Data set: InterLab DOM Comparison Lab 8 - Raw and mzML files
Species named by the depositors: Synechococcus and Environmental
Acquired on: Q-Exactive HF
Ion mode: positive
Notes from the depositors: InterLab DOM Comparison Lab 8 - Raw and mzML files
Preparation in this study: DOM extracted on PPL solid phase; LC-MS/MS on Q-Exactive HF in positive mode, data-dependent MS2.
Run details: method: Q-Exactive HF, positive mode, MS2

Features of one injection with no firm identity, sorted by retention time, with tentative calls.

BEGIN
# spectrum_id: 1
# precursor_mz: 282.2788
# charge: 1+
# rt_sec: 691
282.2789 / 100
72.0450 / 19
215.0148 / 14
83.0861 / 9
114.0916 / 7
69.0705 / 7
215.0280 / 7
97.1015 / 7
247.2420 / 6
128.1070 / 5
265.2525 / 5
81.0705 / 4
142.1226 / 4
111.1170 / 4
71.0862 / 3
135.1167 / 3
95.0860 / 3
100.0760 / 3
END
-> A weak lead: FA 16:1 amide of dimethylamine, C18H35NO, [M+H]+. Confidence 0.58.
Assigned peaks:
  282.2789: C18H36NO+ (precursor)
  265.2525: C18H33O+ (NH3 lost)
  247.2420: C18H31+ (H2O + NH3 lost)
  142.1226: C8H16NO+ (C10H20 lost)
  135.1167: C10H15+ (C8H21NO lost)
  128.1070: C7H14NO+ (C11H22 lost)
  114.0916: C6H12NO+ (C12H24 lost)
  111.1170: C8H15+ (C10H21NO lost)
  100.0760: C5H10NO+ (C13H26 lost)
  97.1015: C7H13+ (C11H23NO lost)
  95.0860: C7H11+ (C11H25NO lost)
  83.0861: C6H11+ (C12H25NO lost)
  81.0705: C6H9+
  72.0450: C3H6NO+
  71.0862: C5H11+
  69.0705: C5H9+

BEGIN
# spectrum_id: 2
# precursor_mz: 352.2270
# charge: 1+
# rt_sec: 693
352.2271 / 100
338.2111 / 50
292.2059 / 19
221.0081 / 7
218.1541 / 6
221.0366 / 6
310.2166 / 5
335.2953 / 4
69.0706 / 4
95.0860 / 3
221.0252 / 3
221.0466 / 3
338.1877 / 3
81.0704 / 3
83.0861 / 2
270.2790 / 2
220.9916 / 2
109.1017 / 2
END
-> Ion formula C23H30NO2+; adduct and structure open.

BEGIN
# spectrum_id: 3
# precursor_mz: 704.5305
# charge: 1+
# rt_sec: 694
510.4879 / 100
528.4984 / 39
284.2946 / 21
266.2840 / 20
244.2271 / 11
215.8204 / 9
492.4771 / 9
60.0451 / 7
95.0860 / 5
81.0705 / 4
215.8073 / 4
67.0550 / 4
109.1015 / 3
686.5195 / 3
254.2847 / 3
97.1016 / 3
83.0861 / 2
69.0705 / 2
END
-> Tentatively Alpha-Galactouronosylceramide II, CCCCCCCCCCCCCCCC(O)C(COC1OC(C(=O)O)C(O)C(O)C1O)NC(=O)C(O)CCCCCCCCCCCC or a related isomer (C38H73NO10, [M+H]+). Class: Sphingolipids. Confidence 0.70.
Structure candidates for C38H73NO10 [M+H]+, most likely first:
  Alpha-Galactouronosylceramide II, CCCCCCCCCCCCCCCC(O)C(COC1OC(C(=O)O)C(O)C(O)C1O)NC(=O)C(O)CCCCCCCCCCCC: 70%
  other: 30%
Assigned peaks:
  528.4984: C32H66NO4+ (C6H8O6 lost)
  510.4879: C32H64NO3+ (C6H10O7 lost)
  492.4771: C32H62NO2+
  284.2946: C18H38NO+
  266.2840: C18H36N+
  244.2271: C14H30NO2+
  95.0860: C7H11+
  81.0705: C6H9+
  60.0451: C2H6NO+

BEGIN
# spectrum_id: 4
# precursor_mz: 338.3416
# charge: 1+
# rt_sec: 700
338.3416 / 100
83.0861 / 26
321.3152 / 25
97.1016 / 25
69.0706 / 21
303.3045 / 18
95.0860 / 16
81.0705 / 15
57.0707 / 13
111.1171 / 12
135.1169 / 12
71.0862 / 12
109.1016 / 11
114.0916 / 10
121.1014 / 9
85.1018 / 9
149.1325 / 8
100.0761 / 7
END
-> Likely formula C22H43NO ([M+H]+, ion C22H44NO+). Confidence 0.95.
Assigned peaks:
  338.3416: C22H44NO+ (precursor)
  321.3152: C22H41O+ (NH3 lost)
  303.3045: C22H39+ (H2O + NH3 lost)
  149.1325: C11H17+ (C11H27NO lost)
  135.1169: C10H15+
  121.1014: C9H13+
  114.0916: C6H12NO+
  111.1171: C8H15+
  109.1016: C8H13+
  100.0761: C5H10NO+
  97.1016: C7H13+
  95.0860: C7H11+
  85.1018: C6H13+
  83.0861: C6H11+
  81.0705: C6H9+
  71.0862: C5H11+
  69.0706: C5H9+
  57.0707: C4H9+

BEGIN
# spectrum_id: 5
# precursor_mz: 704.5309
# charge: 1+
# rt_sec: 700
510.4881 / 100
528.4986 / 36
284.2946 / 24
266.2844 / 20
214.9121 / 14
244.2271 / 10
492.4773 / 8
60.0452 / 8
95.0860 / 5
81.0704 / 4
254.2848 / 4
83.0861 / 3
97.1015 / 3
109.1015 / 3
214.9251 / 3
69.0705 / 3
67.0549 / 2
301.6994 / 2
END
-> Tentatively Alpha-Galactouronosylceramide II, CCCCCCCCCCCCCCCC(O)C(COC1OC(C(=O)O)C(O)C(O)C1O)NC(=O)C(O)CCCCCCCCCCCC or a related isomer (C38H73NO10, [M+H]+). Class: Sphingolipids. Confidence 0.70.
Structure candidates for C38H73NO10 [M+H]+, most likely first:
  Alpha-Galactouronosylceramide II, CCCCCCCCCCCCCCCC(O)C(COC1OC(C(=O)O)C(O)C(O)C1O)NC(=O)C(O)CCCCCCCCCCCC: 70%
  other: 30%
Assigned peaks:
  528.4986: C32H66NO4+ (C6H8O6 lost)
  510.4881: C32H64NO3+ (C6H10O7 lost)
  492.4773: C32H62NO2+
  284.2946: C18H38NO+
  266.2844: C18H36N+
  244.2271: C14H30NO2+
  95.0860: C7H11+
  60.0452: C2H6NO+

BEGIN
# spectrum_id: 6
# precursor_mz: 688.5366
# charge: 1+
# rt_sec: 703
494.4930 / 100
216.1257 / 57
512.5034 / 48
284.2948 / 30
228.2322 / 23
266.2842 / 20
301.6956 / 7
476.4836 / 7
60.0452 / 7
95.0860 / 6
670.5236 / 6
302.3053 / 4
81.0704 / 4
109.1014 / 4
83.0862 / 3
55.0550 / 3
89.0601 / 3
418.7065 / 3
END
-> Tentatively alpha-glucuronyl ceramide, CCCCCCCCCCCCCCCC(O)C(COC1OC(C(=O)O)C(O)C(O)C1O)NC(=O)CCCCCCCCCCCCC or a related isomer (C38H73NO9, [M+H]+). Class: Sphingolipids. Confidence 0.52.
Structure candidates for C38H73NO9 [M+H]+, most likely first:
  alpha-glucuronyl ceramide, CCCCCCCCCCCCCCCC(O)C(COC1OC(C(=O)O)C(O)C(O)C1O)NC(=O)CCCCCCCCCCCCC: 43%
  other: 57%
Assigned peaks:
  512.5034: C32H66NO3+ (C6H8O6 lost)
  494.4930: C32H64NO2+ (C6H10O7 lost)
  476.4836: C32H62NO+
  302.3053: C18H40NO2+
  284.2948: C18H38NO+
  266.2842: C18H36N+
  228.2322: C14H30NO+
  109.1014: C8H13+
  95.0860: C7H11+
  81.0704: C6H9+
  60.0452: C2H6NO+

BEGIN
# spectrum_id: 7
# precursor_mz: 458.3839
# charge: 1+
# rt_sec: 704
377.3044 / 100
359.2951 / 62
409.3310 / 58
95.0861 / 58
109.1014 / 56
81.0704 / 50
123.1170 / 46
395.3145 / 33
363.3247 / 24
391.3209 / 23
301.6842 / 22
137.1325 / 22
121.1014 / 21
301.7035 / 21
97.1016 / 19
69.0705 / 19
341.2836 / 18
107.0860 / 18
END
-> Likely formula C26H48O5 ([M+NH4]+, ion C26H52NO5+). Confidence 0.96.
Assigned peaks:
  409.3310: C25H45O4+ (CH7NO lost)
  391.3209: C25H43O3+ (CH9NO2 lost)
  359.2951: C24H39O2+ (C2H13NO3 lost)
  341.2836: C24H37O+ (C2H15NO4 lost)
  137.1325: C10H17+
  123.1170: C9H15+
  121.1014: C9H13+
  109.1014: C8H13+
  107.0860: C8H11+
  97.1016: C7H13+
  95.0861: C7H11+
  81.0704: C6H9+
  69.0705: C5H9+

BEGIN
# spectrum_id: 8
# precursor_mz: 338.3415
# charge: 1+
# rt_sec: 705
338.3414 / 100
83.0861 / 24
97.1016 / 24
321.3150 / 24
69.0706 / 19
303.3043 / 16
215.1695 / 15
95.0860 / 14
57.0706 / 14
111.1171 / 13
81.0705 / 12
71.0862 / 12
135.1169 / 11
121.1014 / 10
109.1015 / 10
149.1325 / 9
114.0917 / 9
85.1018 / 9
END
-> Likely formula C22H43NO ([M+H]+, ion C22H44NO+). Class: Fatty Acyls. Confidence 0.95.
Assigned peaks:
  338.3414: C22H44NO+ (precursor)
  321.3150: C22H41O+ (NH3 lost)
  149.1325: C11H17+ (C11H27NO lost)
  135.1169: C10H15+
  121.1014: C9H13+
  114.0917: C6H12NO+
  111.1171: C8H15+
  109.1015: C8H13+
  97.1016: C7H13+
  95.0860: C7H11+
  85.1018: C6H13+
  83.0861: C6H11+
  81.0705: C6H9+
  71.0862: C5H11+
  69.0706: C5H9+
  57.0706: C4H9+

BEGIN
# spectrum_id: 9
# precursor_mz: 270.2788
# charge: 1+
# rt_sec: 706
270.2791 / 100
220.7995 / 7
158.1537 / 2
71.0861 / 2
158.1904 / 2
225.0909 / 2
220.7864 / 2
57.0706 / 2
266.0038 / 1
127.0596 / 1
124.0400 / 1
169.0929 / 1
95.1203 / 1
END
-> Ion formula probably C17H36NO+. A better scan would help confirm this.

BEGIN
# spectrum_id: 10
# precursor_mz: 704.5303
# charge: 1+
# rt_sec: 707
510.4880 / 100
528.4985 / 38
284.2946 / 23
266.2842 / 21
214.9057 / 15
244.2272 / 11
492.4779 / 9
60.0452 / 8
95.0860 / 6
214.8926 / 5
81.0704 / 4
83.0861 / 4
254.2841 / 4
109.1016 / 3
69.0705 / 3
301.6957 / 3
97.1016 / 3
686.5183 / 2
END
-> Tentatively Alpha-Galactouronosylceramide II, CCCCCCCCCCCCCCCC(O)C(COC1OC(C(=O)O)C(O)C(O)C1O)NC(=O)C(O)CCCCCCCCCCCC or a related isomer (C38H73NO10, [M+H]+). Class: Sphingolipids. Confidence 0.70.
Structure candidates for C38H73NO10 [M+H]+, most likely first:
  Alpha-Galactouronosylceramide II, CCCCCCCCCCCCCCCC(O)C(COC1OC(C(=O)O)C(O)C(O)C1O)NC(=O)C(O)CCCCCCCCCCCC: 70%
  other: 30%
Assigned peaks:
  528.4985: C32H66NO4+ (C6H8O6 lost)
  510.4880: C32H64NO3+ (C6H10O7 lost)
  492.4779: C32H62NO2+
  284.2946: C18H38NO+
  266.2842: C18H36N+
  244.2272: C14H30NO2+
  95.0860: C7H11+
  81.0704: C6H9+
  60.0452: C2H6NO+

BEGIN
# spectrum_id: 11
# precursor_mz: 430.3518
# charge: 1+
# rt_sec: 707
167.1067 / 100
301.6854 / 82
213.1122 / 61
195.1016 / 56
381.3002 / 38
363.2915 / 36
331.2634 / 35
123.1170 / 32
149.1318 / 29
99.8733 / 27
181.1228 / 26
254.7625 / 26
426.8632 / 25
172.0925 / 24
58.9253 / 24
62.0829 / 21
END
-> Likely formula C24H44O5 ([M+NH4]+, ion C24H48NO5+). A better scan would help confirm this. Confidence 0.86.
Structure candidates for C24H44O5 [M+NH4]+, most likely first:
  CCCCCCCCCCCCCCCCC1(OC)C=CC(CC(=O)OC)OO1: 14%
  other: 86%
Assigned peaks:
  381.3002: C23H41O4+ (CH7NO lost)
  331.2634: C22H35O2+ (C2H13NO3 lost)
  213.1122: C11H17O4+
  195.1016: C11H15O3+
  181.1228: C11H17O2+
  167.1067: C10H15O2+
  123.1170: C9H15+

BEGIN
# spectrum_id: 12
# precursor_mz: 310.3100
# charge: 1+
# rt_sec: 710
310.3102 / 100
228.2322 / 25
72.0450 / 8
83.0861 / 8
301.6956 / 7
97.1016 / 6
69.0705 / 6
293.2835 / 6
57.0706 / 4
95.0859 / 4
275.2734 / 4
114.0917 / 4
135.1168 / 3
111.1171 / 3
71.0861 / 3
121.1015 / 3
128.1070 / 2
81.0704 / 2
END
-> A weak lead: FA 20:1 amide, C20H39NO, [M+H]+. Confidence 0.51.
Assigned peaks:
  310.3102: C20H40NO+ (precursor)
  275.2734: C20H35+ (H2O + NH3 lost)
  228.2322: C14H30NO+ (C6H10 lost)
  135.1168: C10H15+ (C10H25NO lost)
  128.1070: C7H14NO+ (C13H26 lost)
  121.1015: C9H13+ (C11H27NO lost)
  114.0917: C6H12NO+ (C14H28 lost)
  111.1171: C8H15+ (C12H25NO lost)
  97.1016: C7H13+
  95.0859: C7H11+
  83.0861: C6H11+
  81.0704: C6H9+
  72.0450: C3H6NO+
  71.0861: C5H11+
  69.0705: C5H9+
  57.0706: C4H9+

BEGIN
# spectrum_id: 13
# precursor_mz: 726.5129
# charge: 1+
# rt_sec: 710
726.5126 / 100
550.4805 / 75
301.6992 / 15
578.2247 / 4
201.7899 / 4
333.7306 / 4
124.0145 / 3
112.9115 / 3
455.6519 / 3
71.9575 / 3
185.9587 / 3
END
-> Tentatively Alpha-Galactouronosylceramide II, CCCCCCCCCCCCCCCC(O)C(COC1OC(C(=O)O)C(O)C(O)C1O)NC(=O)C(O)CCCCCCCCCCCC or a related isomer (C38H73NO10, [M+Na]+). Class: Sphingolipids. Another ion of the same compound would help confirm this. Confidence 0.64.
Assigned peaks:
  726.5126: C38H73NNaO10+ (precursor)
  550.4805: C32H65NNaO4+ (C6H8O6 lost)

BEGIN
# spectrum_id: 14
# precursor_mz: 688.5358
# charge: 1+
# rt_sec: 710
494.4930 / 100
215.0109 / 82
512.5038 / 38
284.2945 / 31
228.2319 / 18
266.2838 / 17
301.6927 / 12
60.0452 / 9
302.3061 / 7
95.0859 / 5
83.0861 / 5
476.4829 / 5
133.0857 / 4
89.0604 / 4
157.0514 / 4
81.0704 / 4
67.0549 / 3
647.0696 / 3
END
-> Tentatively alpha-glucuronyl ceramide, CCCCCCCCCCCCCCCC(O)C(COC1OC(C(=O)O)C(O)C(O)C1O)NC(=O)CCCCCCCCCCCCC or a related isomer (C38H73NO9, [M+H]+). Class: Sphingolipids. Confidence 0.52.
Structure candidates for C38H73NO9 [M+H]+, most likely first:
  alpha-glucuronyl ceramide, CCCCCCCCCCCCCCCC(O)C(COC1OC(C(=O)O)C(O)C(O)C1O)NC(=O)CCCCCCCCCCCCC: 42%
  other: 58%
Assigned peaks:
  512.5038: C32H66NO3+ (C6H8O6 lost)
  494.4930: C32H64NO2+ (C6H10O7 lost)
  476.4829: C32H62NO+
  302.3061: C18H40NO2+
  284.2945: C18H38NO+
  228.2319: C14H30NO+
  95.0859: C7H11+
  83.0861: C6H11+
  60.0452: C2H6NO+

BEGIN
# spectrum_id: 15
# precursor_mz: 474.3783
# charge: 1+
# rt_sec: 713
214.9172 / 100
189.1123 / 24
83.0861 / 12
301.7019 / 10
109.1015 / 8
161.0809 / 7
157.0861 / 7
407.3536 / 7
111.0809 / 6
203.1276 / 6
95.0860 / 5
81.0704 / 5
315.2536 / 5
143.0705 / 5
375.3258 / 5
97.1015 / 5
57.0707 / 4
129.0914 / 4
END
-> Ion formula C26H52NO6+; adduct and structure open. A better scan would help confirm this. Much of the strong signal is not assigned to this ion.

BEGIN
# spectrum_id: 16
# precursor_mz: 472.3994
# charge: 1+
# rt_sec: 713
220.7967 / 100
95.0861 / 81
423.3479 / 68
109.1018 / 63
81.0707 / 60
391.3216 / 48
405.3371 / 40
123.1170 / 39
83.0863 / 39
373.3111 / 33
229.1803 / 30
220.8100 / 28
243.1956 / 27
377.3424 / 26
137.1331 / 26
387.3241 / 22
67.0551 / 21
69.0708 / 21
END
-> Likely formula C27H50O5 ([M+NH4]+, ion C27H54NO5+). Confidence 0.85.
Assigned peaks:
  423.3479: C26H47O4+ (CH7NO lost)
  405.3371: C26H45O3+ (CH9NO2 lost)
  391.3216: C25H43O3+ (C2H11NO2 lost)
  377.3424: C25H45O2+ (C2H9NO3 lost)
  373.3111: C25H41O2+ (C2H13NO3 lost)
  243.1956: C14H27O3+
  229.1803: C13H25O3+
  137.1331: C10H17+
  123.1170: C9H15+
  109.1018: C8H13+
  95.0861: C7H11+
  83.0863: C6H11+
  81.0707: C6H9+
  69.0708: C5H9+
  67.0551: C5H7+

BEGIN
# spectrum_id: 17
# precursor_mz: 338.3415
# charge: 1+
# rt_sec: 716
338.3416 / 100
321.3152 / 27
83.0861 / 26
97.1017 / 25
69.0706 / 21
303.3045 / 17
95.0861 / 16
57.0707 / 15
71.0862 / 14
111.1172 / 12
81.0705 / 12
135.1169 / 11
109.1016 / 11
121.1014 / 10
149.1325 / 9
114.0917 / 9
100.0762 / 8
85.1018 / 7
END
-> Likely formula C22H43NO ([M+H]+, ion C22H44NO+). Class: Fatty Acyls. Confidence 0.95.
Assigned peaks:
  338.3416: C22H44NO+ (precursor)
  321.3152: C22H41O+ (NH3 lost)
  303.3045: C22H39+ (H2O + NH3 lost)
  149.1325: C11H17+ (C11H27NO lost)
  135.1169: C10H15+
  121.1014: C9H13+
  114.0917: C6H12NO+
  111.1172: C8H15+
  109.1016: C8H13+
  100.0762: C5H10NO+
  97.1017: C7H13+
  95.0861: C7H11+
  85.1018: C6H13+
  83.0861: C6H11+
  81.0705: C6H9+
  71.0862: C5H11+
  69.0706: C5H9+
  57.0707: C4H9+

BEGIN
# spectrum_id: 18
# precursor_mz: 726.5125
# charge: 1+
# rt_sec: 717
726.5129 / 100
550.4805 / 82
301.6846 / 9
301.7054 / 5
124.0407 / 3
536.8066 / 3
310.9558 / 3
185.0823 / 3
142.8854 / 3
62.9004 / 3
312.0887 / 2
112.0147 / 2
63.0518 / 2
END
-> Ion formula probably C38H73NNaO10+. A better scan would help confirm this. Confidence 0.70.
Structure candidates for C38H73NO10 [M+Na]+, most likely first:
  Alpha-Galactouronosylceramide II, CCCCCCCCCCCCCCCC(O)C(COC1OC(C(=O)O)C(O)C(O)C1O)NC(=O)C(O)CCCCCCCCCCCC: 26%
  CCCCCCCCCCCCCCC(O)C(O)C(COC1OC(C(=O)O)C(O)C(O)C1O)NC(=O)CCCCCCCCCCCCC (in silico): 3%
  other: 71%
Assigned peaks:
  726.5129: C38H73NNaO10+ (precursor)
  550.4805: C32H65NNaO4+ (C6H8O6 lost)

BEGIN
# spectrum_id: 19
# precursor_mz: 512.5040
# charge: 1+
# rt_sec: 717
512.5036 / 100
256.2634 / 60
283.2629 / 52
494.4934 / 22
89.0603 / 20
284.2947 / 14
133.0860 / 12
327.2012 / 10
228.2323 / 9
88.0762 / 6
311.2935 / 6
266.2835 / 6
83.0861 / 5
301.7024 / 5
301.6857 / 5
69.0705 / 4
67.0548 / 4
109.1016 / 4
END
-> Ion formula probably C32H66NO3+. Possibly formed in the source. Confidence 0.73.
Assigned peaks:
  512.5036: C32H66NO3+ (precursor)
  494.4934: C32H64NO2+ (H2O lost)
  284.2947: C18H38NO+
  283.2629: C18H35O2+
  256.2634: C16H34NO+
  228.2323: C14H30NO+
  109.1016: C8H13+
  88.0762: C4H10NO+
  83.0861: C6H11+
  69.0705: C5H9+
  67.0548: C5H7+

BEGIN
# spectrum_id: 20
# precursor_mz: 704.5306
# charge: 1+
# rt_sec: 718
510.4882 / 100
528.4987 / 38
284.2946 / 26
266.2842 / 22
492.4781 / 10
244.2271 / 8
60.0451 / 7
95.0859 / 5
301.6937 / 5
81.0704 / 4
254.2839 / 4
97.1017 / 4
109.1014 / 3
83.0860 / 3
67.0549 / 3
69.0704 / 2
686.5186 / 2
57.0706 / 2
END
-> Tentatively Alpha-Galactouronosylceramide II, CCCCCCCCCCCCCCCC(O)C(COC1OC(C(=O)O)C(O)C(O)C1O)NC(=O)C(O)CCCCCCCCCCCC or a related isomer (C38H73NO10, [M+H]+). Class: Sphingolipids. Confidence 0.70.
Structure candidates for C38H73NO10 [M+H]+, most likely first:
  Alpha-Galactouronosylceramide II, CCCCCCCCCCCCCCCC(O)C(COC1OC(C(=O)O)C(O)C(O)C1O)NC(=O)C(O)CCCCCCCCCCCC: 70%
  other: 30%
Assigned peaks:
  528.4987: C32H66NO4+ (C6H8O6 lost)
  510.4882: C32H64NO3+ (C6H10O7 lost)
  492.4781: C32H62NO2+
  284.2946: C18H38NO+
  266.2842: C18H36N+
  244.2271: C14H30NO2+
  95.0859: C7H11+
  81.0704: C6H9+
  60.0451: C2H6NO+

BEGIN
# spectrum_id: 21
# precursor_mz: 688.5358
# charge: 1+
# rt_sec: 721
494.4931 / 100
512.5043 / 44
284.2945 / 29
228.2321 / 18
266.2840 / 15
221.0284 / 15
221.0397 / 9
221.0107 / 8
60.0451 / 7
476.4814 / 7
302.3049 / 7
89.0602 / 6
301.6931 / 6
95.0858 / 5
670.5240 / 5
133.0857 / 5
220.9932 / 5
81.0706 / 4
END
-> Tentatively alpha-glucuronyl ceramide, CCCCCCCCCCCCCCCC(O)C(COC1OC(C(=O)O)C(O)C(O)C1O)NC(=O)CCCCCCCCCCCCC or a related isomer (C38H73NO9, [M+H]+). Class: Sphingolipids. Confidence 0.52.
Structure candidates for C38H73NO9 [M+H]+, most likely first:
  alpha-glucuronyl ceramide, CCCCCCCCCCCCCCCC(O)C(COC1OC(C(=O)O)C(O)C(O)C1O)NC(=O)CCCCCCCCCCCCC: 43%
  other: 57%
Assigned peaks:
  512.5043: C32H66NO3+ (C6H8O6 lost)
  494.4931: C32H64NO2+ (C6H10O7 lost)
  284.2945: C18H38NO+
  266.2840: C18H36N+
  228.2321: C14H30NO+
  220.9932: C6H5O9+
  95.0858: C7H11+
  81.0706: C6H9+
  60.0451: C2H6NO+

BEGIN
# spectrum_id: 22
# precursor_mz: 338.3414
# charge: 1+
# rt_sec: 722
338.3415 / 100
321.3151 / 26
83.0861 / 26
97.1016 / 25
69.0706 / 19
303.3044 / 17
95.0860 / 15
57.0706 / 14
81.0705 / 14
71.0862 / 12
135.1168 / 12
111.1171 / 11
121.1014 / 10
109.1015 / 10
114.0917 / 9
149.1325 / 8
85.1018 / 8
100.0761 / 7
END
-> Likely formula C22H43NO ([M+H]+, ion C22H44NO+). Class: Fatty Acyls. Confidence 0.95.
Assigned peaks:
  338.3415: C22H44NO+ (precursor)
  321.3151: C22H41O+ (NH3 lost)
  303.3044: C22H39+ (H2O + NH3 lost)
  149.1325: C11H17+ (C11H27NO lost)
  135.1168: C10H15+
  121.1014: C9H13+
  114.0917: C6H12NO+
  111.1171: C8H15+
  109.1015: C8H13+
  100.0761: C5H10NO+
  97.1016: C7H13+
  95.0860: C7H11+
  85.1018: C6H13+
  83.0861: C6H11+
  81.0705: C6H9+
  71.0862: C5H11+
  69.0706: C5H9+
  57.0706: C4H9+

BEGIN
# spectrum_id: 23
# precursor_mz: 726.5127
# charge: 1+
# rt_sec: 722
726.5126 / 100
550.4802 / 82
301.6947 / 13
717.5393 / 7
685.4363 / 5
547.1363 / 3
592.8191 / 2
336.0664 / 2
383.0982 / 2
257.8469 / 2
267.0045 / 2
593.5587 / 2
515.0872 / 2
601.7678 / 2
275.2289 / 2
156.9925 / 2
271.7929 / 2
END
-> Ion formula probably C38H73NNaO10+. A better scan would help confirm this. Confidence 0.70.
Structure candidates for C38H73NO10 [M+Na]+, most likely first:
  Alpha-Galactouronosylceramide II, CCCCCCCCCCCCCCCC(O)C(COC1OC(C(=O)O)C(O)C(O)C1O)NC(=O)C(O)CCCCCCCCCCCC: 26%
  CCCCCCCCCCCCCCC(O)C(O)C(COC1OC(C(=O)O)C(O)C(O)C1O)NC(=O)CCCCCCCCCCCCC (in silico): 3%
  other: 71%
Assigned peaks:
  726.5126: C38H73NNaO10+ (precursor)
  550.4802: C32H65NNaO4+ (C6H8O6 lost)

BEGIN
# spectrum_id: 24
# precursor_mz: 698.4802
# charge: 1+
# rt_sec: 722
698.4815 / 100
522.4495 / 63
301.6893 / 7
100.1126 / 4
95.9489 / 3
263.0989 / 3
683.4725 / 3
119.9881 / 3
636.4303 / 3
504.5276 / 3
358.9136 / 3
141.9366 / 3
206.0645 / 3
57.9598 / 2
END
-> Likely formula C36H69NO10 ([M+Na]+, ion C36H69NNaO10+). Another ion of the same compound would help confirm this. Confidence 0.90.
Assigned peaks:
  698.4815: C36H69NNaO10+ (precursor)
  522.4495: C30H61NNaO4+ (C6H8O6 lost)
  206.0645: C5H13NNaO6+
  100.1126: C6H14N+

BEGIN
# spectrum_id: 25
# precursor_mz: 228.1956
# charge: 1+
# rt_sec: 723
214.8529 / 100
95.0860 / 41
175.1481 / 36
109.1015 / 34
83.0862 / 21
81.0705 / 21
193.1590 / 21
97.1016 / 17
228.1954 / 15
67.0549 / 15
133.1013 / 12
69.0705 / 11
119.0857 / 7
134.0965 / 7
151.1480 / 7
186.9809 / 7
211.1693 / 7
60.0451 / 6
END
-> Ion formula C13H26NO2+; adduct and structure open. Confidence 0.97.
Assigned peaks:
  228.1954: C13H26NO2+ (precursor)
  211.1693: C13H23O2+ (NH3 lost)
  193.1590: C13H21O+ (H2O + NH3 lost)
  175.1481: C13H19+ (2 H2O + NH3 lost)
  151.1480: C11H19+ (C2H7NO2 lost)
  133.1013: C10H13+ (C3H13NO2 lost)
  119.0857: C9H11+ (C4H15NO2 lost)
  109.1015: C8H13+ (C5H13NO2 lost)
  97.1016: C7H13+ (C6H13NO2 lost)
  95.0860: C7H11+ (C6H15NO2 lost)
  83.0862: C6H11+ (C7H15NO2 lost)
  81.0705: C6H9+ (C7H17NO2 lost)
  69.0705: C5H9+ (C8H17NO2 lost)
  67.0549: C5H7+ (C8H19NO2 lost)
  60.0451: C2H6NO+ (C11H20O lost)
